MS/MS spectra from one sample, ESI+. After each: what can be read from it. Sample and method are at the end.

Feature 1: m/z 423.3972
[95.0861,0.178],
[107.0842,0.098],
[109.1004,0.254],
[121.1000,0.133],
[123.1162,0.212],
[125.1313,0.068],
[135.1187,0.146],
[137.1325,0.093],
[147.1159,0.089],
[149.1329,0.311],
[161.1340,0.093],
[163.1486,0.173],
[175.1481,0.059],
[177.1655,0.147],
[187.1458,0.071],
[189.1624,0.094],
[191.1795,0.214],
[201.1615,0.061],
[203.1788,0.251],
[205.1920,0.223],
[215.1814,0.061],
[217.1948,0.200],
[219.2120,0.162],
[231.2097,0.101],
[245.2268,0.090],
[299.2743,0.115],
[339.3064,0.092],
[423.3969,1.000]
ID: Tentative composition C31H51+. (p = 0.81). RT 19.9 min.
Annotated peaks: 95.0861: C7H11+ | 107.0842: C8H11+ | 109.1004: C8H13+ | 125.1313: C9H17+ | 137.1325: C10H17+ | 177.1655: C13H21+ | 187.1458: C14H19+ | 189.1624: C14H21+ | 191.1795: C14H23+ | 201.1615: C15H21+ | 203.1788: C15H23+ | 215.1814: C16H23+ | 217.1948: C16H25+ | 219.2120: C16H27+ | 231.2097: C17H27+ | 245.2268: C18H29+ | 299.2743: C22H35+ | 339.3064: C25H39+ | 423.3969: C31H51+ precursor

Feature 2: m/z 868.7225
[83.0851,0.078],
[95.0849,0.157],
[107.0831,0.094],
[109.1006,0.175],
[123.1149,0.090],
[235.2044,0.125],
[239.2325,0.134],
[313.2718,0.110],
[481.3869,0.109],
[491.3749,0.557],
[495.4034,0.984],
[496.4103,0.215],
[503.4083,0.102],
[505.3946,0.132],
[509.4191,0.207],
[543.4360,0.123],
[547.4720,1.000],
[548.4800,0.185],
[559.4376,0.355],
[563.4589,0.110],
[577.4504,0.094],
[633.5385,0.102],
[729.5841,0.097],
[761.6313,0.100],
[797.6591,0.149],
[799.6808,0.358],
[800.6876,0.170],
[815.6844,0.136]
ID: Fragments with one fitting formula: 83.0851 C6H11+. RT 19.9 min.

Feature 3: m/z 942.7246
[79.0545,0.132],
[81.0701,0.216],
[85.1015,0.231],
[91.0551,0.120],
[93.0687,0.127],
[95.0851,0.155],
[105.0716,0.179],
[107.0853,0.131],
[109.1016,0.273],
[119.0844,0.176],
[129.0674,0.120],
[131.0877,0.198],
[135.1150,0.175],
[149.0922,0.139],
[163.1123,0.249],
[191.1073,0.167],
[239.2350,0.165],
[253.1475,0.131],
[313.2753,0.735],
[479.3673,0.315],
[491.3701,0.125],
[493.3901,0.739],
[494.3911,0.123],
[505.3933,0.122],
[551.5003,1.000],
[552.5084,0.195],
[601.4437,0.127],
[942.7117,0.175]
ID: Fragments with one fitting formula: 109.1016 C8H13+, 85.1015 C6H13+. RT 20.0 min.

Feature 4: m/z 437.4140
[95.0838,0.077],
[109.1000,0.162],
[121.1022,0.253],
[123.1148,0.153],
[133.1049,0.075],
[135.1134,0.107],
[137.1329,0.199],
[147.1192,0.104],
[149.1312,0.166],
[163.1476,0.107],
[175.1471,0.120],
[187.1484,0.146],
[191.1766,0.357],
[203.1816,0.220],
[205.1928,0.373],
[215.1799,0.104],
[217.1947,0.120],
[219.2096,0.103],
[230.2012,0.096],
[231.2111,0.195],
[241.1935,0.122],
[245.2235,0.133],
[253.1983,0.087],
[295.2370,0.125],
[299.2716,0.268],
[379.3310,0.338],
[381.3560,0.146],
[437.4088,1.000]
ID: Tentative composition C32H53+. (p = 0.64). RT 20.0 min.
Candidates for C32H52 [M+H]+, with the chance of each: C=C1CC(C)(C)CC2C3=CCC4C5(C)CCC(C)C(C)(C)C5CCC4(C)C3(C)CCC12C (0.16) | C=C(C)C1CCC2(CC)CCC3(C)C(CCC4C5(C)CC=C(C)C(C)(C)C5CCC43C)C12 (0.03) | not listed (0.81)
Annotated peaks: 95.0838: C7H11+ | 109.1000: C8H13+ | 137.1329: C10H17+ | 187.1484: C14H19+ | 205.1928: C15H25+ | 215.1799: C16H23+ | 217.1947: C16H25+ | 219.2096: C16H27+ | 231.2111: C17H27+ | 241.1935: C18H25+ | 245.2235: C18H29+ | 299.2716: C22H35+ | 379.3310: C28H43+ | 437.4088: C32H53+ precursor

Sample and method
Source given for the study: eudicotyledons
Mass spectrometer: Maxis II q-TOF
Preparation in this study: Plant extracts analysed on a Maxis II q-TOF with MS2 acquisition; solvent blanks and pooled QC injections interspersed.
Title: Various plant parts
